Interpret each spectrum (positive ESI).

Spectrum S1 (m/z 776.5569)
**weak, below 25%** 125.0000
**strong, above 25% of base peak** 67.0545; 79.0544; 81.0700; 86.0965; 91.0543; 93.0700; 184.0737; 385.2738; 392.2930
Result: Best ion formula, uncertain: C45H79NO7P+. Likely class: Glycerophospholipids. Elutes at 332 s.
Peak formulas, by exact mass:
- 67.0545 C5H7+
- 79.0544 C6H7+
- 81.0700 C6H9+
- 86.0965 C5H12N+
- 91.0543 C7H7+
- 93.0700 C7H9+
- 125.0000 C2H6O4P+
- 184.0737 C5H15NO4P+
- 385.2738 C25H37O3+
- 392.2930 C20H43NO4P+

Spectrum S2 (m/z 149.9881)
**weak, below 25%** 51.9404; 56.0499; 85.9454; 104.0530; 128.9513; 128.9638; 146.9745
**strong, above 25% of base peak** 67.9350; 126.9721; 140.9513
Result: Reads as inorganic or metal-containing ion. Elutes at 360 s.

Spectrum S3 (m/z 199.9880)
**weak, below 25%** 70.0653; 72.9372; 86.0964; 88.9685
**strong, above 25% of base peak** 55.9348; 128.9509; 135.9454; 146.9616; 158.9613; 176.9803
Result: Reads as iron adduct ion (FeC5H8N2O3+). Elutes at 60 s.

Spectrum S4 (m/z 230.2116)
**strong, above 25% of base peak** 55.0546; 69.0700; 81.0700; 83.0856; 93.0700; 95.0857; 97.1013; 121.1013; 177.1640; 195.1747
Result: C13H28NO2+; most likely C13H27NO2 as [M+H]+. No structure assigned. Likely class: Fatty Acyls. Elutes at 161 s.
Peak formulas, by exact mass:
- 55.0546 C4H7+ loss of C9H21NO2
- 69.0700 C5H9+ loss of C8H19NO2
- 81.0700 C6H9+ loss of C7H19NO2
- 83.0856 C6H11+ loss of C7H17NO2
- 93.0700 C7H9+ loss of C6H19NO2
- 95.0857 C7H11+ loss of C6H17NO2
- 97.1013 C7H13+ loss of C6H15NO2
- 121.1013 C9H13+ loss of C4H15NO2
- 177.1640 C13H21+ loss of 2 H2O + NH3
- 195.1747 C13H23O+ loss of H2O + NH3
Candidates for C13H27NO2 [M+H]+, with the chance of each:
- NC(=O)CCCCCCCCCCCCO (in silico), p=0.07
- 13-amino-tridecanoic acid, NCCCCCCCCCCCCC(=O)O, p=0.05
- 12-aminotridecanoic acid, CC(N)CCCCCCCCCCC(=O)O, p=0.05
- none of these, p=0.83

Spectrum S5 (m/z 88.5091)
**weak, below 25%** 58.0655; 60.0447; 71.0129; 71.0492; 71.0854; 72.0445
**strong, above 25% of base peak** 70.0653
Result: Unknown. Elutes at 355 s.

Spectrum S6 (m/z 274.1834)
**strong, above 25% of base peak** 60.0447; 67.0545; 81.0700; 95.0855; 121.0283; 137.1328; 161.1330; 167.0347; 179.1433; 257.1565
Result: The ion is C14H28NO2S+. A better scan would help confirm this. Elutes at 158 s.
Peak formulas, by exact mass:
- 60.0447 C2H6NO+
- 67.0545 C5H7+
- 81.0700 C6H9+ loss of C8H19NO2S
- 95.0855 C7H11+ loss of C7H17NO2S
- 137.1328 C10H17+ loss of C4H11NO2S
- 161.1330 C12H17+ loss of C2H11NO2S
- 179.1433 C12H19O+ loss of C2H9NOS
- 257.1565 C14H25O2S+ loss of NH3

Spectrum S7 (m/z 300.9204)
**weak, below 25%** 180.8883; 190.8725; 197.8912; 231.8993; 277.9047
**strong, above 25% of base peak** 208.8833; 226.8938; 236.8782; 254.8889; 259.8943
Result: Reads as inorganic or metal-containing ion. Elutes at 349 s.

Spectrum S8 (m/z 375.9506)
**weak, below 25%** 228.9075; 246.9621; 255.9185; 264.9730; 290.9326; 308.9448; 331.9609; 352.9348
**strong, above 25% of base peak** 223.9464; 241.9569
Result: Reads as inorganic or metal-containing ion. Elutes at 148 s.

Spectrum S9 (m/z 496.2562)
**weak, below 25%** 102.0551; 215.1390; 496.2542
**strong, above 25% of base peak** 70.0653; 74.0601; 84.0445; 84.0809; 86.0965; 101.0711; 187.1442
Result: By mass alone: 102.0551 C4H8NO2+, 101.0711 C4H9N2O+, 86.0965 C5H12N+, 84.0809 C5H10N+, 84.0445 C4H6NO+, 74.0601 C3H8NO+, 70.0653 C4H8N+. Candidate ion formulas, none certain: C26H34N5O5+ (91% of fragment height). Elutes at 50 s.

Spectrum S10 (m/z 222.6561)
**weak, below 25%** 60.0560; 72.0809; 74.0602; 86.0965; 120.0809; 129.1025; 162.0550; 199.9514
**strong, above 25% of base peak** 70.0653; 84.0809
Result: Unknown. Elutes at 31 s.

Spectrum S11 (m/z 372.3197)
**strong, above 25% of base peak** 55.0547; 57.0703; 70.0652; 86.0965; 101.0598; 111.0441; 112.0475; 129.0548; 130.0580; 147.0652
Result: By mass alone: 129.0548 C6H9O3+, 111.0441 C6H7O2+, 101.0598 C5H9O2+, 86.0965 C5H12N+, 70.0652 C4H8N+, 57.0703 C4H9+, 55.0547 C4H7+. Elutes at 77 s.

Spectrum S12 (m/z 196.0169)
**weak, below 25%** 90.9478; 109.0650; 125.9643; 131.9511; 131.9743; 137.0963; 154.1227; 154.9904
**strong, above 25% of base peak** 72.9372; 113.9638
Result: Reads as inorganic or metal-containing ion. Elutes at 158 s.

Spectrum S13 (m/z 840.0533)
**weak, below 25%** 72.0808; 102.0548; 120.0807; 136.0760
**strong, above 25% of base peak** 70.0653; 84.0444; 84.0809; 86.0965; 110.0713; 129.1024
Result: By mass alone: 136.0760 C8H10NO+, 129.1024 C6H13N2O+, 120.0807 C8H10N+, 110.0713 C5H8N3+, 102.0548 C4H8NO2+, 86.0965 C5H12N+, 84.0809 C5H10N+, 84.0444 C4H6NO+, 72.0808 C4H10N+, 70.0653 C4H8N+. Elutes at 371 s.

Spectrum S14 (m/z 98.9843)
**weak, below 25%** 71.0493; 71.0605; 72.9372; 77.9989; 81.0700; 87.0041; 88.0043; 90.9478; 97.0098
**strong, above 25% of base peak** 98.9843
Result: No confident match or formula. Elutes at 70 s.

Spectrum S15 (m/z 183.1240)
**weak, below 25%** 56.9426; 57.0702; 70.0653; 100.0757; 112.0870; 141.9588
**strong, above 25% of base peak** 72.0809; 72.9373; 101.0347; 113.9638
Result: The ion is C8H15N4O+. Another ion of the same compound would help confirm this. Elutes at 252 s.

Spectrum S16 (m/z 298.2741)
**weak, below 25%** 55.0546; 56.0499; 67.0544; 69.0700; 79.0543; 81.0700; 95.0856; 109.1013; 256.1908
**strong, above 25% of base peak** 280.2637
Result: Tentatively the lipid SPB 18:2;O2 (C18H35NO2, [M+H]+). Elutes at 167 s.
Peak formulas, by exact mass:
- 55.0546 C4H7+
- 56.0499 C3H6N+
- 67.0544 C5H7+
- 69.0700 C5H9+
- 79.0543 C6H7+
- 81.0700 C6H9+
- 95.0856 C7H11+
- 109.1013 C8H13+ loss of C10H23NO2
- 280.2637 C18H34NO+ loss of H2O

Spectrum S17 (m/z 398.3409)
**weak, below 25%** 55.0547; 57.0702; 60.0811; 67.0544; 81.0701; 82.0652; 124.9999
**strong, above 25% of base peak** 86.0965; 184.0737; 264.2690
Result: By mass alone: 86.0965 C5H12N+, 82.0652 C5H8N+, 81.0701 C6H9+, 67.0544 C5H7+, 60.0811 C3H10N+, 57.0702 C4H9+, 55.0547 C4H7+. Elutes at 217 s.

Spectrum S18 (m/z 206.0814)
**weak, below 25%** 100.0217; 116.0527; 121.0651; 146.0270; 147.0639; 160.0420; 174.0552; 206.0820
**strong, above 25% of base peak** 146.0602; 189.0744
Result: C11H12NO3+; most likely C11H11NO3 as [M+H]+. No structure assigned. Elutes at 86 s.
Peak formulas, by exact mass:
- 121.0651 C8H9O+ loss of C3H3NO2
- 146.0602 C9H8NO+ loss of C2H4O2
- 174.0552 C10H8NO2+ loss of CH4O
- 206.0820 precursor

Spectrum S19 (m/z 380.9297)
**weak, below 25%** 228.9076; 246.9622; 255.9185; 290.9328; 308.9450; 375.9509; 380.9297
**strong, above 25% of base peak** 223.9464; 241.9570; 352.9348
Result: Reads as inorganic or metal-containing ion. Elutes at 149 s.

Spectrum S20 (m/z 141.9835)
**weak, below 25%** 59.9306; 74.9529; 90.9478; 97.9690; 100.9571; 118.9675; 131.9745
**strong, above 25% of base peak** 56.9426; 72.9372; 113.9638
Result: Reads as inorganic or metal-containing ion. Elutes at 357 s.

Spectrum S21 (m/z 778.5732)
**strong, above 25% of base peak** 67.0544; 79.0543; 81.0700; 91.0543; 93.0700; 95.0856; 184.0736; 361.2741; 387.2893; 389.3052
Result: Best ion formula, uncertain: C45H81NO7P+. Likely class: Glycerophospholipids. A better scan would help confirm this. Elutes at 209 s.
Peak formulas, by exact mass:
- 67.0544 C5H7+
- 79.0543 C6H7+
- 81.0700 C6H9+
- 91.0543 C7H7+
- 93.0700 C7H9+
- 95.0856 C7H11+
- 184.0736 C5H15NO4P+
- 361.2741 C23H37O3+
- 387.2893 C25H39O3+
- 389.3052 C25H41O3+

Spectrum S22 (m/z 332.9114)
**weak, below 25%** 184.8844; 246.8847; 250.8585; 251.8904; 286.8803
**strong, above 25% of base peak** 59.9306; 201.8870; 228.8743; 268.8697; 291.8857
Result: Reads as inorganic or metal-containing ion. Elutes at 350 s.

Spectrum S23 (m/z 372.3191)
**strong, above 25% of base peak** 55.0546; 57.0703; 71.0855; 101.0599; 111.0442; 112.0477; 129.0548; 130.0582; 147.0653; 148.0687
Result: By mass alone: 147.0653 C6H11O4+, 129.0548 C6H9O3+, 111.0442 C6H7O2+, 101.0599 C5H9O2+, 71.0855 C5H11+, 57.0703 C4H9+, 55.0546 C4H7+. Elutes at 13 s.

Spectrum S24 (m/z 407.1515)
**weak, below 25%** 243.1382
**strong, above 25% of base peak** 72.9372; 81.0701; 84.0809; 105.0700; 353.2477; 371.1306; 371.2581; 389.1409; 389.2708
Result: Neutral losses: H2O to 389.1409, 2 H2O to 371.1306. By mass alone: 105.0700 C8H9+, 84.0809 C5H10N+, 81.0701 C6H9+. Elutes at 160 s.

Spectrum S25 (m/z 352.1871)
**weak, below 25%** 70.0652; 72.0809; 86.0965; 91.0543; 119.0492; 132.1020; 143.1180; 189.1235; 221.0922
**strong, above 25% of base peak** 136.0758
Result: Tentatively Tyr-Gly-Leu, CC(C)CC(NC(=O)CNC(=O)C(N)Cc1ccc(O)cc1)C(=O)O or a related isomer (C17H25N3O5, [M+H]+). Elutes at 137 s.
Peak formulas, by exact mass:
- 70.0652 C4H8N+
- 72.0809 C4H10N+
- 86.0965 C5H12N+
- 91.0543 C7H7+
- 119.0492 C8H7O+
- 132.1020 C6H14NO2+
- 136.0758 C8H10NO+
- 143.1180 C7H15N2O+
- 189.1235 C8H17N2O3+ loss of C9H9NO2
- 221.0922 C11H13N2O3+ loss of C6H13NO2
Candidates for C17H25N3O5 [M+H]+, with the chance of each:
- Tyr-Gly-Leu, CC(C)CC(NC(=O)CNC(=O)C(N)Cc1ccc(O)cc1)C(=O)O, p=0.24
- Tyr-Gly-Ile, CCC(C)C(NC(=O)CNC(=O)C(N)Cc1ccc(O)cc1)C(=O)O, p=0.07
- none of these, p=0.69

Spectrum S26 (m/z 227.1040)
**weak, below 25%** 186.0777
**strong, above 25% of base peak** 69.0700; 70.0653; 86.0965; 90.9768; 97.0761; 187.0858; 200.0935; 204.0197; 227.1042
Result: Neutral losses: HCN to 200.0935. By mass alone: 97.0761 C5H9N2+, 86.0965 C5H12N+, 70.0653 C4H8N+, 69.0700 C5H9+. Elutes at 324 s.

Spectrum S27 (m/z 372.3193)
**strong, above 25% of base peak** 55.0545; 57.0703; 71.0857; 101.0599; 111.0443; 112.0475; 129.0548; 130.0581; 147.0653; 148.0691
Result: By mass alone: 147.0653 C6H11O4+, 129.0548 C6H9O3+, 111.0443 C6H7O2+, 101.0599 C5H9O2+, 71.0857 C5H11+, 57.0703 C4H9+, 55.0545 C4H7+. Elutes at 405 s.

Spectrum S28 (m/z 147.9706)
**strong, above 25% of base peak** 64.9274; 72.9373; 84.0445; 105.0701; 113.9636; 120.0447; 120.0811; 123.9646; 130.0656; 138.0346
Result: Reads as inorganic or metal-containing ion. A better scan would help confirm this. Elutes at 381 s.

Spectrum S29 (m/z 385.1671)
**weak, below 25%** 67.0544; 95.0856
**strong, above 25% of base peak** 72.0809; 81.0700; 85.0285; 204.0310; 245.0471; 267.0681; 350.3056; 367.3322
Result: By mass alone: 95.0856 C7H11+, 85.0285 C4H5O2+, 81.0700 C6H9+, 72.0809 C4H10N+, 67.0544 C5H7+. Elutes at 160 s.

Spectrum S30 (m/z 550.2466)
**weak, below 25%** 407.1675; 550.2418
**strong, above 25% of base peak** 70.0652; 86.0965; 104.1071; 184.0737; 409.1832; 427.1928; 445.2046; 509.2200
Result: By mass alone: 104.1071 C5H14NO+, 86.0965 C5H12N+, 70.0652 C4H8N+. Candidate ion formulas, none certain: C28H40NO8S+ (96% of fragment height). Elutes at 163 s.

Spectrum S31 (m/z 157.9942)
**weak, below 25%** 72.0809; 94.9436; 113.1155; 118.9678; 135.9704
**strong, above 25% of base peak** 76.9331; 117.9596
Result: Reads as inorganic or metal-containing ion. A better scan would help confirm this. Elutes at 347 s.

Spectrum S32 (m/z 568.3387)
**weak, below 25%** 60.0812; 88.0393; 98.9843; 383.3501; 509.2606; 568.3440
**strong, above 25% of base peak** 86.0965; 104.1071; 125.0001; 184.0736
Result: Tentatively the lipid LPC 22:6 (C30H50NO7P, [M+H]+). Elutes at 200 s.
Peak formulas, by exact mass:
- 60.0812 C3H10N+
- 86.0965 C5H12N+
- 88.0393 C3H6NO2+
- 98.9843 H4O4P+
- 104.1071 C5H14NO+
- 125.0001 C2H6O4P+
- 184.0736 C5H15NO4P+
- 568.3440 precursor

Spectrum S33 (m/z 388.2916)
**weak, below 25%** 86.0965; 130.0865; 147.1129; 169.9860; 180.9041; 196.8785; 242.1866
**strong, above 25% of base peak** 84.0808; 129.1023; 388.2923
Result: C18H38N5O4+; most likely C18H37N5O4 as [M+H]+. No structure assigned. Elutes at 21 s.
Peak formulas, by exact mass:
- 84.0808 C5H10N+
- 86.0965 C5H12N+
- 129.1023 C6H13N2O+
- 130.0865 C6H12NO2+
- 147.1129 C6H15N2O2+
- 242.1866 C12H24N3O2+ loss of C6H14N2O2
- 388.2923 precursor
Candidates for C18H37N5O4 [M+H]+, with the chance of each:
- lysylleucyllysine, CC(C)CC(NC(=O)C(N)CCCCN)C(=O)NC(CCCCN)C(=O)O, p=0.13
- leucyllysyllysine, CC(C)CC(N)C(=O)NC(CCCCN)C(=O)NC(CCCCN)C(=O)O, p=0.04
- lysylisoleucyllysine, CCC(C)C(NC(=O)C(N)CCCCN)C(=O)NC(CCCCN)C(=O)O, p=0.04
- none of these, p=0.79

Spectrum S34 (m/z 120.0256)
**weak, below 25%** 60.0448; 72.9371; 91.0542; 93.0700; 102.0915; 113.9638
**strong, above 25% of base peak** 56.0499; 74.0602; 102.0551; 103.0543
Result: No confident match or formula. Elutes at 363 s.

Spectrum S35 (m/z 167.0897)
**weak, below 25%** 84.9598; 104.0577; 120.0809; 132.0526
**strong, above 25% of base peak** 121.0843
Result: The ion is C9H12NO2+. What was isolated is the M+1 isotope of that ion. Elutes at 44 s.

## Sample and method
Source: Mus musculus
Mass spectrometer: Q Exactive
Setting: 7.5 cm from anus
Material: large intestine tissue
Method: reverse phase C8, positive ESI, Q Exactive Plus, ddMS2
Treatment: Trypanosoma cruzi infection
Health: Chagas disease
Time: 12 days post infection
Data set: Mice GIMap Large-Intestine Positive
